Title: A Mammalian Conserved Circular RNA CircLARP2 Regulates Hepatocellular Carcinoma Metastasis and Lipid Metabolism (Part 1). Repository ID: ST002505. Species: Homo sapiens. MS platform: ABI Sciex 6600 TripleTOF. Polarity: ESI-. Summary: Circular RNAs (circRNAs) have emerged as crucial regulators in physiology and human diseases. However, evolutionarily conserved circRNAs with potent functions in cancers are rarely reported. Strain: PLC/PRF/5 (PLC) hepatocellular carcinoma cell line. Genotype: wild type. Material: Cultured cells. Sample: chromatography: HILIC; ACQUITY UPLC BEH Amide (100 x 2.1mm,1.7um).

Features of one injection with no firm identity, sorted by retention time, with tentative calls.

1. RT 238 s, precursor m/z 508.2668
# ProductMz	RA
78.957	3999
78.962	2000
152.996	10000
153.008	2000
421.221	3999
Likely the lipid LPS 17:1 (C23H44NO9P, [M-H]-).

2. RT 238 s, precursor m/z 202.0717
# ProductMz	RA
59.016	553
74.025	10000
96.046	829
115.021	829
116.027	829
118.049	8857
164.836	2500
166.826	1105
Tentative composition C8H12NO5-. Some main peaks are unassigned, so the spectrum may be mixed.

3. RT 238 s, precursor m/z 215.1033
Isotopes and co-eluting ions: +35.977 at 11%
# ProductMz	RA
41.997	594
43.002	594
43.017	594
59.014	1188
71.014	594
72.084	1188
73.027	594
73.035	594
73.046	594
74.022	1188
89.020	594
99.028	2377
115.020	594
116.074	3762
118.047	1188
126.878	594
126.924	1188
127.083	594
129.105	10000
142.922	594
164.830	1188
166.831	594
Ion formula C9H15N2O4-; adduct and structure open. This scan alone may not settle the call. Some main peaks are unassigned, so the spectrum may be mixed.

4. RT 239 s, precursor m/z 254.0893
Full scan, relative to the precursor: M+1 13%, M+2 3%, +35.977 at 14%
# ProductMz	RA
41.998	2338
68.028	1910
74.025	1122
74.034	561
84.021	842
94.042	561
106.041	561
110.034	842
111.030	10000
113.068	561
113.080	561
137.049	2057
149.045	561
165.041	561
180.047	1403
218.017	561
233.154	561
Tentative composition C9H12N5O4-. Estimated probability 0.68.
Assigned peaks: 41.998: CNO- | 74.025: C2H4NO2- | 94.042: C4H4N3- | 106.041: C5H4N3- | 165.041: C6H5N4O2- (loss of C3H7NO2)

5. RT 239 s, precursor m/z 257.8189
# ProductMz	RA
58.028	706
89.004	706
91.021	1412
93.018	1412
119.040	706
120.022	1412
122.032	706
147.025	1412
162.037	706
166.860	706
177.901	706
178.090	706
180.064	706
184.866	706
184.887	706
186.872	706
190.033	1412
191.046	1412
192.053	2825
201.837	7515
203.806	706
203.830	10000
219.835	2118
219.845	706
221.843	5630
Reads as inorganic or metal-containing ion. This scan alone may not settle the call. Estimated probability 0.78.

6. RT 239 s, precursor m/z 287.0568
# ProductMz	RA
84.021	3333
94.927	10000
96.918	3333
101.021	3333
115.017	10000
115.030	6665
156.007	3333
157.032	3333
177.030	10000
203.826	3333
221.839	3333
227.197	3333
Tentative composition C12H15O6S-. This scan alone may not settle the call. Some main peaks are unassigned, so the spectrum may be mixed.

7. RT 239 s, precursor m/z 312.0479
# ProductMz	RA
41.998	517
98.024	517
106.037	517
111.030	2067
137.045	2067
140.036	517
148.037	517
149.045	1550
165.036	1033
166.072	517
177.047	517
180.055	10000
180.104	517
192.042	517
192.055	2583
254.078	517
Tentative formulas, best first: C9H15NO9P-, score 0.68. The first would be C9H16NO9P as [M-H]-. If C9H15NO9P-: fragments: 192.042 C6H11NO4P-, 166.072 C5H12NO5-, 149.045 C5H9O5-, 140.036 C6H6NO3-, 137.045 C4H9O5-, 111.030 C2H7O5-, 98.024 C4H4NO2-, 41.998 CNO-. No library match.

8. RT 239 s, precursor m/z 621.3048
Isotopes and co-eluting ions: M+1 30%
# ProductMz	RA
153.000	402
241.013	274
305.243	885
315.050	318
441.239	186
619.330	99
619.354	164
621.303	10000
Ion formula C29H50O12P-; adduct and structure open. This scan alone may not settle the call.

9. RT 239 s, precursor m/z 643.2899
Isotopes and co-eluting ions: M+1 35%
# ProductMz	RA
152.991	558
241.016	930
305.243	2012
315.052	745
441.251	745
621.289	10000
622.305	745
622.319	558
Ion formula C31H48O12P-; adduct and structure open. This scan alone may not settle the call.

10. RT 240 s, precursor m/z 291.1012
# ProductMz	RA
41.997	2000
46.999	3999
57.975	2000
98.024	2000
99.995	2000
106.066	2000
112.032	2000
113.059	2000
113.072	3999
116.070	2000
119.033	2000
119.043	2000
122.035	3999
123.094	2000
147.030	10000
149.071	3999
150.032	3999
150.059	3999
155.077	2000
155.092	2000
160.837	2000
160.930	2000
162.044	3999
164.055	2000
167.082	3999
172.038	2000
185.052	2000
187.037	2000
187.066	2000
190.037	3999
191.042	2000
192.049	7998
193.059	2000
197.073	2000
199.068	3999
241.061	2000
Low-mass fragments fit 123.094 C7H11N2-, 113.072 C5H9N2O-, 106.066 C7H8N-. Formula: undetermined. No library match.

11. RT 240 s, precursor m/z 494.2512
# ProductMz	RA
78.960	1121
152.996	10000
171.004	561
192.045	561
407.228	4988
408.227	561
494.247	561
Likely the lipid LPS 16:1 (C22H42NO9P, [M-H]-). Estimated probability 0.89.
Assigned peaks: 152.996: C3H6O5P- | 494.247: C22H41NO9P- (precursor)

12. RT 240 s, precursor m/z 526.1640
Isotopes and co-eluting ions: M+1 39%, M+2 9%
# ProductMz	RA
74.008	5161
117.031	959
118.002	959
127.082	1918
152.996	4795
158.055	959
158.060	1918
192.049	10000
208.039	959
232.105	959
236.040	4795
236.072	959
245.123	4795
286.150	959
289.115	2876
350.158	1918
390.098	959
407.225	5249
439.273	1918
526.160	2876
Tentative composition C26H28N3O7S-. This scan alone may not settle the call. Estimated probability 0.77.
Assigned peaks: 74.008: C2H4NS- | 117.031: C3H5N2O3- | 158.060: C10H8NO- | 192.049: C10H10NOS- | 208.039: C5H10N3O4S- | 236.040: C11H10NO3S- | 245.123: C12H21O3S- | 390.098: C22H16NO6- | 526.160: C26H28N3O7S- (precursor)

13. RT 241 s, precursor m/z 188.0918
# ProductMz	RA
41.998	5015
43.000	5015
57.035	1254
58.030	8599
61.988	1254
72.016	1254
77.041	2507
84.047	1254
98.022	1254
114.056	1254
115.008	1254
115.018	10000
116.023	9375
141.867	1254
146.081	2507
Low-mass fragments fit 114.056 C5H8NO2-, 58.030 C2H4NO-, 57.035 C3H5O-. Formula: undetermined. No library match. The spectrum may be mixed.

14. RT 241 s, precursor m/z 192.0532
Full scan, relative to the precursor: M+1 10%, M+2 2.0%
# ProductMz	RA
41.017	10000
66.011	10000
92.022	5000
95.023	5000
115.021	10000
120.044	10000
Tentative composition C7H6N5O2-. Estimated probability 0.69.
Chance of each structure for C7H7N5O2 [M-H]-: 6-(hydroxymethyl)-2-imino-1H-pteridin-4-ol, N=c1nc(O)c2nc(CO)cnc2[nH]1 0.49 | not listed 0.51

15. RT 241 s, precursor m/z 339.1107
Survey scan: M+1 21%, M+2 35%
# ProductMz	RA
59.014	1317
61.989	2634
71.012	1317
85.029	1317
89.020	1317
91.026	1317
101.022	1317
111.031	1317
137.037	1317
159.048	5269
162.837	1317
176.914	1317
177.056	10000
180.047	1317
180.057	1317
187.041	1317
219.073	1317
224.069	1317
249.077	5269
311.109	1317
Neutral losses: C6H10O5 to 177.056, C6H12O6 to 159.048. Low-mass fragments fit 59.014 C2H3O2-. Formula: undetermined. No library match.

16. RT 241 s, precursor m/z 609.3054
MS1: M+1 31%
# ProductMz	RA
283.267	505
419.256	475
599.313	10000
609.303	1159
Tentative composition C28H50O12P-. This scan alone may not settle the call. Some main peaks are unassigned, so the spectrum may be mixed.
